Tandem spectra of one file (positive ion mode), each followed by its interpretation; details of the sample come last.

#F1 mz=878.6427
20-100%: [878.645 [C43H92NO16+ precursor], 133.086, 89.060 [C4H9O2+]]
5-20%: [861.621 [C43H89O16+], 177.114 [C11H15NO+•], 117.091 [C6H13O2+], 87.045 [C4H7O2+], 85.102 [C6H13+]]
0-5%: [815.428, 698.409, 599.330, 516.342 [C23H50NO11+], 515.355, 511.890, 369.172 [C22H25O5+], 335.266, 331.191 [C20H27O4+], 265.196 [C20H25+], 187.150, 173.131, 145.091, 131.071 [C6H11O3+]]
Best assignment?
Best ion formula, uncertain: C43H92NO16+. (p = 0.58). Observed at 6.8 min.

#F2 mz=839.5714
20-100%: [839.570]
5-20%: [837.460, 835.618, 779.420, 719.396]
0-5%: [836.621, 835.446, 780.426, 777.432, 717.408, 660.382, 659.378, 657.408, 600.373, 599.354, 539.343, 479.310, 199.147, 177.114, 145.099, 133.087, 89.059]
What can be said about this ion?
Best ion formula, uncertain: C41H84NaO15+. Another ion of the same compound would help confirm this. Observed at 6.8 min.

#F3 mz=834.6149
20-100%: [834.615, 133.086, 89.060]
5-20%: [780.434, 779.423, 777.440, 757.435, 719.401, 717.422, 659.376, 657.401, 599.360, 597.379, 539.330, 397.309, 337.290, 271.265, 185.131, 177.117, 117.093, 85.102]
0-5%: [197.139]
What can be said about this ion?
Best ion formula, uncertain: C41H88NO15+. A better scan would help confirm this. Observed at 6.8 min.

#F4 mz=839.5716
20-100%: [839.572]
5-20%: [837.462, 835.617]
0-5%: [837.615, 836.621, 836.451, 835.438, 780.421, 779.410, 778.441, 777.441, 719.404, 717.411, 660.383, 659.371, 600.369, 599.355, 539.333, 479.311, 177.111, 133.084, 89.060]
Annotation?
Best ion formula, uncertain: C41H84NaO15+. Another ion of the same compound would help confirm this. Observed at 6.8 min.

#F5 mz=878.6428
20-100%: [878.640 [C43H92NO16+ precursor], 133.086, 89.061 [C4H9O2+]]
5-20%: [861.605, 177.114 [C11H15NO+•], 175.100 [C11H13NO+•]]
0-5%: [876.537, 846.996, 680.427, 515.332, 395.289, 335.277, 315.289 [C19H39O3+], 309.182, 221.135, 183.211 [C13H27+], 161.132 [C12H17+], 149.100, 135.096, 127.150, 117.091 [C6H13O2+], 87.047]
What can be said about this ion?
Best ion formula, uncertain: C43H92NO16+. (p = 0.58). Observed at 6.8 min.

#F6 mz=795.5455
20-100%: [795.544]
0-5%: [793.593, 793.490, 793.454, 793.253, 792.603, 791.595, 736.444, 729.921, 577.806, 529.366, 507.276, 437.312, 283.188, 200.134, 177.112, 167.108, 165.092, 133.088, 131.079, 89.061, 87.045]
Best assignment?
Ion formula C39H80NaO14+; adduct and structure open. Another ion of the same compound would help confirm this. Observed at 6.8 min.

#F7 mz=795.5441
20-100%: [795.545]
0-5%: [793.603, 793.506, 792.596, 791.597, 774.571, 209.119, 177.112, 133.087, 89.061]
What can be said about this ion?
Ion formula C39H80NaO14+; adduct and structure open. Another ion of the same compound would help confirm this. Observed at 6.8 min.

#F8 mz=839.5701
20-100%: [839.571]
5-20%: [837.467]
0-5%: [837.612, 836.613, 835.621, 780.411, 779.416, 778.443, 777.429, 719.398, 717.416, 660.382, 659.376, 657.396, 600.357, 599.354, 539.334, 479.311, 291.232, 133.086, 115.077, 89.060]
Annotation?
Best ion formula, uncertain: C41H84NaO15+. Another ion of the same compound would help confirm this. Observed at 6.8 min.

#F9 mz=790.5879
20-100%: [790.587 [C39H84NO14+ precursor], 133.086, 89.060 [C4H9O2+]]
5-20%: [773.560 [C39H81O14+], 183.211 [C13H27+], 177.111, 117.090, 87.044 [C4H7O2+]]
0-5%: [775.557, 774.568, 727.439, 291.240, 272.265, 247.208, 227.236 [C15H31O+], 157.095, 127.148 [C9H19+], 115.077, 97.099, 95.087, 90.064, 85.103]
Best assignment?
C39H84NO14+; most likely C39H80O14 as [M+NH4]+. No structure assigned. Class: Organooxygen compounds. (p = 0.87). Observed at 6.8 min.
Candidates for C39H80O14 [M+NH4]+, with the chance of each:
- 0.37 CCCCCCCCCCCCCOCCOCCOCCOCCOCCOCCOCCOCCOCCOCCOCCOCCOCCO
- 0.06 CC(C)CCCCCCCCCCOCCOCCOCCOCCOCCOCCOCCOCCOCCOCCOCCOCCOCCO
- 0.57 not listed

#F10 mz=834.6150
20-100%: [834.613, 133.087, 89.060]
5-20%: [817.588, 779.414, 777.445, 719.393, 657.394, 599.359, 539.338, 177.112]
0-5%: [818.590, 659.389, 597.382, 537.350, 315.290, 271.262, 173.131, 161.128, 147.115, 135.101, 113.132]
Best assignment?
Best ion formula, uncertain: C41H88NO15+. A better scan would help confirm this. Observed at 6.8 min.

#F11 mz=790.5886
20-100%: [790.592 [C39H84NO14+ precursor], 133.087, 89.060 [C4H9O2+]]
5-20%: [773.565 [C39H81O14+], 177.112 [C8H17O4+]]
0-5%: [775.594, 774.564, 555.363, 283.180, 271.270, 255.229, 243.168, 221.140 [C13H19NO2+•], 178.118, 175.097 [C8H15O4+], 134.088, 127.153, 117.090, 107.070 [C4H11O3+], 97.099, 87.044 [C4H7O2+], 85.101 [C6H13+]]
What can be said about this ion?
C39H84NO14+; most likely C39H80O14 as [M+NH4]+. No structure assigned. (p = 0.89). Observed at 6.8 min.
Candidates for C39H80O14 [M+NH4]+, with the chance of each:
- 0.37 CCCCCCCCCCCCCOCCOCCOCCOCCOCCOCCOCCOCCOCCOCCOCCOCCOCCO
- 0.06 CC(C)CCCCCCCCCCOCCOCCOCCOCCOCCOCCOCCOCCOCCOCCOCCOCCOCCO
- 0.57 not listed

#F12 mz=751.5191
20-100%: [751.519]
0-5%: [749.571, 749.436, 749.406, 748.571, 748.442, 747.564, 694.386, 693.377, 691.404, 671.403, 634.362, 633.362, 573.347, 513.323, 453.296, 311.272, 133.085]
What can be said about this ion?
Best ion formula, uncertain: C37H76NaO13+. Another ion of the same compound would help confirm this. Observed at 6.8 min.

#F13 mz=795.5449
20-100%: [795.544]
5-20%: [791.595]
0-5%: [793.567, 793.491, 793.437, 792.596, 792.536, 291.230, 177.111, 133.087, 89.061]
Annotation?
Best ion formula, uncertain: C39H80NaO14+. Another ion of the same compound would help confirm this. Observed at 6.8 min.

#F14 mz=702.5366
20-100%: [702.538 [C35H76NO12+ precursor], 133.086, 89.060 [C4H9O2+]]
5-20%: [686.515, 685.514 [C35H73O12+], 177.113 [C8H17O4+]]
0-5%: [700.489, 687.521, 347.256, 327.202 [C14H31O8+], 283.241 [C21H31+], 271.266, 227.239 [C15H31O+], 221.140 [C10H21O5+], 183.208, 145.107, 134.091, 131.068, 127.148 [C9H19+], 117.092, 99.116, 87.043 [C4H7O2+]]
Best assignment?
Tentatively CCCCCCCCCCCCCOCCOCCOCCOCCOCCOCCOCCOCCOCCOCCOCCO or a related isomer (C35H72O12, [M+NH4]+). (p = 0.51). Observed at 6.8 min.
Candidates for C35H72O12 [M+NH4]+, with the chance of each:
- 0.41 CCCCCCCCCCCCCOCCOCCOCCOCCOCCOCCOCCOCCOCCOCCOCCO
- 0.07 CC(C)CCCCCCCCCCOCCOCCOCCOCCOCCOCCOCCOCCOCCOCCOCCO
- 0.52 not listed

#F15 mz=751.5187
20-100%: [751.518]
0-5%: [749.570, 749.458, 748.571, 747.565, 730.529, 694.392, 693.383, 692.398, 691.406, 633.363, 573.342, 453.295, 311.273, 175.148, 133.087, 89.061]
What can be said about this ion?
Ion formula C37H76NaO13+; adduct and structure open. Another ion of the same compound would help confirm this. Observed at 6.8 min.

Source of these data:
Sample origin: Homo sapiens
Mass spectrometer: maXis impact HD
Sample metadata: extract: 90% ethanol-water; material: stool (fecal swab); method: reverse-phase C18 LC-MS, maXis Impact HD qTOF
Data set: American Gut Phase 1 - Metabolomics
Repository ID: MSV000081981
